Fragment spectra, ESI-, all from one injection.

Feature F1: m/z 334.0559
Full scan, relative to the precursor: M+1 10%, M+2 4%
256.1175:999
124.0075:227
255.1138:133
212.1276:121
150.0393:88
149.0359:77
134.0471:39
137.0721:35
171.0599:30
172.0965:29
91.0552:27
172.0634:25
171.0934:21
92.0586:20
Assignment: Ion formula probably C11H15ClN5O3S-. What was isolated is the M+2 isotope of that ion. RT = 587 s

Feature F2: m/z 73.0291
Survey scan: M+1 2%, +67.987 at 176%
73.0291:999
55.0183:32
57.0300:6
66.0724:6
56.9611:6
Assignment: Ion formula probably C3H5O2-. Confidence 0.51. RT = 631 s.
Chance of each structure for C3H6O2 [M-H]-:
propionate, CCC(=O)O (41%)
not listed (59%)
Fragment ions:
m/z 55.0183 C3H3O-
m/z 73.0291 precursor

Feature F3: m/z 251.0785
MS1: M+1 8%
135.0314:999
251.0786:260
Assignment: Tentatively Deoxyinosine, O=c1[nH]cnc2c1ncn2C1CC(O)C(CO)O1 (C10H12N4O4, [M-H]-). A better scan would help confirm this. Confidence 0.69. RT = 671 s.
Chance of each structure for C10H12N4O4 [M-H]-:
Deoxyinosine, O=c1[nH]cnc2c1ncn2C1CC(O)C(CO)O1 (69%)
not listed (31%)
Fragment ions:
m/z 135.0314 C5H3N4O-
m/z 251.0786 precursor

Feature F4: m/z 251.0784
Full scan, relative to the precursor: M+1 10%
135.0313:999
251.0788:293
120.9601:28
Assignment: [M-H]- of C10H12N4O4, probably Deoxyinosine, O=c1[nH]cnc2c1ncn2C1CC(O)C(CO)O1. Confidence 0.74. RT = 679 s.
Chance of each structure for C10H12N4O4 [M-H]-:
Deoxyinosine, O=c1[nH]cnc2c1ncn2C1CC(O)C(CO)O1 (74%)
not listed (26%)
Fragment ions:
m/z 135.0313 C5H3N4O-
m/z 251.0788 precursor

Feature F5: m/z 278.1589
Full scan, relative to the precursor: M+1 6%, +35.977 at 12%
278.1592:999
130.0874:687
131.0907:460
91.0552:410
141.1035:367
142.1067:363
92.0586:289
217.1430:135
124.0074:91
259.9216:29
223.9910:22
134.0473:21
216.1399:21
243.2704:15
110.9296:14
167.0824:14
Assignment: Tentatively H-Phe-Leu-OH, CC(C)CC(NC(=O)C(N)Cc1ccccc1)C(=O)O or a related isomer (C15H22N2O3, [M-H]-). Class: Carboxylic acids and derivatives. What was isolated is the M+1 isotope of that ion. Confidence 0.63. RT = 696 s

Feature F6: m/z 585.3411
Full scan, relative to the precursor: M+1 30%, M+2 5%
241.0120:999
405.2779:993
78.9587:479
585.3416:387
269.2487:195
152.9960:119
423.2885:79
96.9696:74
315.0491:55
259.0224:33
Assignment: Likely formula C27H55O11P ([M-H]-, ion C27H54O11P-). Confidence 0.99. RT = 708 s.
Fragment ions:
m/z 78.9587 O3P-
m/z 96.9696 H2O4P-
m/z 152.9960 C3H6O5P-
m/z 241.0120 C6H10O8P-
m/z 269.2487 C17H33O2-
m/z 315.0491 C9H16O10P-
m/z 405.2779 C21H42O5P-
m/z 423.2885 C21H44O6P-
m/z 585.3416 precursor

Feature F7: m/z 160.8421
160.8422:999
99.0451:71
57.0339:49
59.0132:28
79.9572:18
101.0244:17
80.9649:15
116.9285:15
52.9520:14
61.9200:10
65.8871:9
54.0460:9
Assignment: No confident match or formula. RT = 718 s

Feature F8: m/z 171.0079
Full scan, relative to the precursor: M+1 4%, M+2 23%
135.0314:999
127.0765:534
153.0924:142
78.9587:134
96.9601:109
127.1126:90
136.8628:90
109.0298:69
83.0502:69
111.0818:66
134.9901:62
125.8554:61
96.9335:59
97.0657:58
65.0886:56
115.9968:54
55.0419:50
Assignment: Likely formula C5H4N4O ([M+Cl]-, ion C5H4ClN4O-). Another ion of the same compound would help confirm this. Confidence 0.84. RT = 725 s.
Fragment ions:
m/z 135.0314 C5H3N4O-

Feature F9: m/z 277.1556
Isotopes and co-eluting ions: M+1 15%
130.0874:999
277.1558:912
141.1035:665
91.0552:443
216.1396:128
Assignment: Tentatively H-Phe-Leu-OH, CC(C)CC(NC(=O)C(N)Cc1ccccc1)C(=O)O or a related isomer (C15H22N2O3, [M-H]-). Confidence 0.68. RT = 739 s.
Chance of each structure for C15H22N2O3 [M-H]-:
H-Phe-Leu-OH, CC(C)CC(NC(=O)C(N)Cc1ccccc1)C(=O)O (9%)
Phenylalanylisoleucine, CCC(C)C(NC(=O)C(N)Cc1ccccc1)C(=O)O (9%)
not listed (82%)
Fragment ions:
m/z 91.0552 C7H7-
m/z 130.0874 C6H12NO2-
m/z 141.1035 C7H13N2O-
m/z 216.1396 C14H18NO-
m/z 277.1558 precursor

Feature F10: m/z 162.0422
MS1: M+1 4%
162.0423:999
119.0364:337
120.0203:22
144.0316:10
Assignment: [M-H]- of C6H5N5O; probably Pterin, Nc1nc(O)c2nccnc2n1 or a near isomer. Confidence 0.75. RT = 741 s.
Chance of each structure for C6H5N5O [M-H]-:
Pterin, Nc1nc(O)c2nccnc2n1 (32%)
not listed (68%)
Fragment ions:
m/z 119.0364 C5H3N4-
m/z 162.0423 precursor

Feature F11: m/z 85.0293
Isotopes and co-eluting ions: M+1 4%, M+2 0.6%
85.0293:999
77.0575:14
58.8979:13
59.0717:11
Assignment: Ion formula probably C4H5O2-. RT = 751 s

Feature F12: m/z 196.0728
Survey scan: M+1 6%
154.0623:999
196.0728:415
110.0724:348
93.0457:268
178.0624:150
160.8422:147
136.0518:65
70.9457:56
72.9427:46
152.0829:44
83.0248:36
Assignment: Tentatively N-Acetylhistidine, CC(=O)NC(Cc1cnc[nH]1)C(=O)O or a related isomer (C8H11N3O3, [M-H]-). Confidence 0.52. RT = 770 s.
Chance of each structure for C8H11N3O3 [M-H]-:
N-Acetylhistidine, CC(=O)NC(Cc1cnc[nH]1)C(=O)O (44%)
not listed (56%)
Fragment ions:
m/z 93.0457 C5H5N2-
m/z 110.0724 C5H8N3-
m/z 136.0518 C6H6N3O-
m/z 152.0829 C7H10N3O-
m/z 154.0623 C6H8N3O2-
m/z 178.0624 C8H8N3O2-
m/z 196.0728 precursor

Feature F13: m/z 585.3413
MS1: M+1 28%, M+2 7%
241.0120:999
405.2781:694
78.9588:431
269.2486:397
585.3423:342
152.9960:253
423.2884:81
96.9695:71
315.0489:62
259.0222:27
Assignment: Likely formula C27H55O11P ([M-H]-, ion C27H54O11P-). Class: Glycerophospholipids. Confidence 0.99. RT = 771 s.
Fragment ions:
m/z 78.9588 O3P-
m/z 96.9695 H2O4P-
m/z 152.9960 C3H6O5P-
m/z 241.0120 C6H10O8P-
m/z 269.2486 C17H33O2-
m/z 315.0489 C9H16O10P-
m/z 405.2781 C21H42O5P-
m/z 423.2884 C21H44O6P-
m/z 585.3423 precursor

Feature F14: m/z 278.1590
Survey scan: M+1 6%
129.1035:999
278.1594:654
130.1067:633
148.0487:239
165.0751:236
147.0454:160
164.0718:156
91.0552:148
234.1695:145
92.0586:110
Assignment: The ion is C15H21N2O3-. What was isolated is the M+1 isotope of that ion. Confidence 0.97. RT = 780 s

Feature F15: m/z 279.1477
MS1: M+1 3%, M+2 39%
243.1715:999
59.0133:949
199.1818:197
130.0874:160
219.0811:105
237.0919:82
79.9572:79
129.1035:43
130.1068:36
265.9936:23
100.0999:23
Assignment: Tentatively 2-(2-aminohexanoylamino)-4-methylpentanoic acid, CCCCC(N)C(=O)NC(CC(C)C)C(=O)O or a related isomer (C12H24N2O3, [M+Cl]-). Another ion of the same compound would help confirm this. Confidence 0.52. RT = 791 s.
Fragment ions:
m/z 59.0133 C2H3O2-
m/z 129.1035 C6H13N2O-
m/z 130.0874 C6H12NO2-
m/z 199.1818 C11H23N2O-
m/z 243.1715 C12H23N2O3-

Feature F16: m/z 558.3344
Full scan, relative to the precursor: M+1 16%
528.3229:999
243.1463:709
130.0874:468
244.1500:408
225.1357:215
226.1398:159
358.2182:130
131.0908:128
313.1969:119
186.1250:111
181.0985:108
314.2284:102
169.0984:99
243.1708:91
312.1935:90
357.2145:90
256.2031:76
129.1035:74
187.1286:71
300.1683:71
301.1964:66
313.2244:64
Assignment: Likely formula C25H46N6O8 ([M-H]-, ion C25H45N6O8-). What was isolated is the M+1 isotope of that ion. Confidence 0.92. RT = 805 s

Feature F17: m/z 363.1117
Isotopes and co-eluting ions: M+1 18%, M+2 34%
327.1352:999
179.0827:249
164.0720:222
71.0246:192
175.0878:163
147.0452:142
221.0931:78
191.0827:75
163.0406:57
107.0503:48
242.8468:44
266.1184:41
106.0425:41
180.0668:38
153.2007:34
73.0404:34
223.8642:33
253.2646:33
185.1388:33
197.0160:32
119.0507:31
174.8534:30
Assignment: [M+Cl]- of C18H20N2O4; probably Tyr-Phe, NC(Cc1ccc(O)cc1)C(=O)NC(Cc1ccccc1)C(=O)O or a near isomer. Confidence 0.81. RT = 824 s.
Chance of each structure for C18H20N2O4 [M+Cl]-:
Tyr-Phe, NC(Cc1ccc(O)cc1)C(=O)NC(Cc1ccccc1)C(=O)O (81%)
not listed (19%)
Fragment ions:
m/z 71.0246 C2H3N2O-
m/z 106.0425 C4H9ClN-
m/z 107.0503 C7H7O-
m/z 147.0452 C9H7O2-
m/z 163.0406 C9H7O3-
m/z 164.0720 C9H10NO2-
m/z 175.0878 C10H11N2O-
m/z 179.0827 C9H11N2O2-
m/z 191.0827 C10H11N2O2-
m/z 221.0931 C11H13N2O3-
m/z 266.1184 C17H16NO2-
m/z 327.1352 C18H19N2O4-

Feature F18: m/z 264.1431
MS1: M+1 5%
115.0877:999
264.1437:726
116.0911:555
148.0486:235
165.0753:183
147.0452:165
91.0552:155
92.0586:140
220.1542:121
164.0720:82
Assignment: The ion is C14H19N2O3-. What was isolated is the M+1 isotope of that ion. Confidence 0.92. RT = 834 s

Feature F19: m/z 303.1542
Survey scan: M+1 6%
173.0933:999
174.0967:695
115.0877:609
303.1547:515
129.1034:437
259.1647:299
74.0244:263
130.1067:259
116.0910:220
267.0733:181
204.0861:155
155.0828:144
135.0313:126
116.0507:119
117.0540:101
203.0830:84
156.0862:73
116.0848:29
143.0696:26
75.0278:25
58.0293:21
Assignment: [M-H]- of C16H21N3O3; probably Val-trp, CC(C)C(N)C(=O)NC(Cc1c[nH]c2ccccc12)C(=O)O or a near isomer. What was isolated is the M+1 isotope of that ion. Confidence 0.77. RT = 839 s

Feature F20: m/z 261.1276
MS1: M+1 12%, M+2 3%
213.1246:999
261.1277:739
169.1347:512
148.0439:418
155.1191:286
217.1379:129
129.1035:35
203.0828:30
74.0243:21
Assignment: Tentatively Leu-met, CSCCC(NC(=O)C(N)CC(C)C)C(=O)O or a related isomer (C11H22N2O3S, [M-H]-). Class: Carboxylic acids and derivatives. Confidence 0.53. RT = 849 s.
Chance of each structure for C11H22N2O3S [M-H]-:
H-Ile-Met-OH, CCC(C)C(N)C(=O)NC(CCSC)C(=O)O (18%)
Leu-met, CSCCC(NC(=O)C(N)CC(C)C)C(=O)O (18%)
not listed (64%)
Fragment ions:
m/z 148.0439 C5H10NO2S-
m/z 155.1191 C8H15N2O-
m/z 169.1347 C9H17N2O-
m/z 213.1246 C10H17N2O3-
m/z 217.1379 C10H21N2OS-
m/z 261.1277 precursor

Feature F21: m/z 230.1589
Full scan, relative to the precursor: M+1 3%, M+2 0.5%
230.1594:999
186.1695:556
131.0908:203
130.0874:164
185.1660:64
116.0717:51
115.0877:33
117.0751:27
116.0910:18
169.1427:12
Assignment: The ion is C11H21N2O3-. What was isolated is the M+1 isotope of that ion. RT = 851 s

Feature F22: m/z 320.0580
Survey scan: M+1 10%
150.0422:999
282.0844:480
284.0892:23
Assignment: [M+Cl]- of C10H13N5O5, probably Guanosine, Nc1nc2c(ncn2C2OC(CO)C(O)C2O)c(=O)[nH]1. What was isolated is the M+2 isotope of that ion. Confidence 0.81. RT = 887 s

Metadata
Source: Mus musculus
MS platform: Thermo Exactive Plus Orbitrap
Genotype: wild type
Treatment: cystine starvation plus LPS
Time: 9 h
Material: bone marrow-derived macrophages
Method: HILIC, negative mode
Run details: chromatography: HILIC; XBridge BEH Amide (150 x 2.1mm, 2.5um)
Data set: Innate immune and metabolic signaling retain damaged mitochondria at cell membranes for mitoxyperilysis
